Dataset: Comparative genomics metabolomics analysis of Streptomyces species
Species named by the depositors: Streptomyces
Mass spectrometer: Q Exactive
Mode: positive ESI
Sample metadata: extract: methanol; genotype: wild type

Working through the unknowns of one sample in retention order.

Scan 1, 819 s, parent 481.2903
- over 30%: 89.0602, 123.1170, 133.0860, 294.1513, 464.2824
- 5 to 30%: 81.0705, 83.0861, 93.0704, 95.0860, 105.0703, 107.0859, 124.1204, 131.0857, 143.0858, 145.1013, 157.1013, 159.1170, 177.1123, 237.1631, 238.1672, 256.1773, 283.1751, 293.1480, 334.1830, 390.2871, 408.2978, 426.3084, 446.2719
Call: Low-mass fragments fit 159.1170 C12H15+, 157.1013 C12H13+, 145.1013 C11H13+, 143.0858 C11H11+, 133.0860 C6H13O3+, 131.0857 C10H11+, 123.1170 C9H15+, 107.0859 C8H11+, 105.0703 C8H9+, 95.0860 C7H11+, 93.0704 C7H9+, 89.0602 C4H9O2+, 83.0861 C6H11+, 81.0705 C6H9+. Commonly read as 133.0860 (polyethylene glycol unit), 89.0602 (polyethylene glycol unit), though other structures fit.

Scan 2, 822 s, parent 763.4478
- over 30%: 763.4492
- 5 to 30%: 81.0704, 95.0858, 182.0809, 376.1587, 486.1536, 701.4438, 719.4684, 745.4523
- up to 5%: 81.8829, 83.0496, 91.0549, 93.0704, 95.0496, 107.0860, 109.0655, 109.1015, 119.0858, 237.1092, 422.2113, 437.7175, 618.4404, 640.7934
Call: Low-mass fragments fit 119.0858 C9H11+, 109.1015 C8H13+, 109.0655 C7H9O+, 107.0860 C8H11+, 95.0858 C7H11+, 95.0496 C6H7O+, 93.0704 C7H9+, 83.0496 C5H7O+, 81.0704 C6H9+.

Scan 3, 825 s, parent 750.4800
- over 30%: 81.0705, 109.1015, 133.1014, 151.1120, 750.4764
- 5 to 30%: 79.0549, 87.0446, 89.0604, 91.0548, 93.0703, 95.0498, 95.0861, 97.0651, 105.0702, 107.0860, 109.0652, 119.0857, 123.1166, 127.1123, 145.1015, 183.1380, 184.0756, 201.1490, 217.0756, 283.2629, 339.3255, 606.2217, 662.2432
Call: Tentatively Venturicidin A, CCC(=O)C(C)C(O)C(C)CC(C)C1OC(=O)CC2(O)CC=C(C)C(O2)C(C)=CCCCC(OC2CC(OC(N)=O)C(O)C(C)O2)C=CC(C)CC1C (C41H67NO11, [M+H]+).
Annotated peaks: 79.0549 C6H7+; 81.0705 C6H9+; 87.0446 C4H7O2+; 91.0548 C7H7+; 93.0703 C7H9+; 95.0498 C6H7O+; 95.0861 C7H11+; 97.0651 C6H9O+; 105.0702 C8H9+; 107.0860 C8H11+; 109.0652 C7H9O+; 109.1015 C8H13+; 119.0857 C9H11+; 123.1166 C9H15+; 127.1123 C8H15O+; 133.1014 C10H13+; 145.1015 C11H13+; 151.1120 C10H15O+; 183.1380 C11H19O2+; 184.0756 C12H10NO+; 201.1490 C11H21O3+; 283.2629 C18H35O2+; 339.3255 C22H43O2+; 750.4764 C41H68NO11+ (precursor)
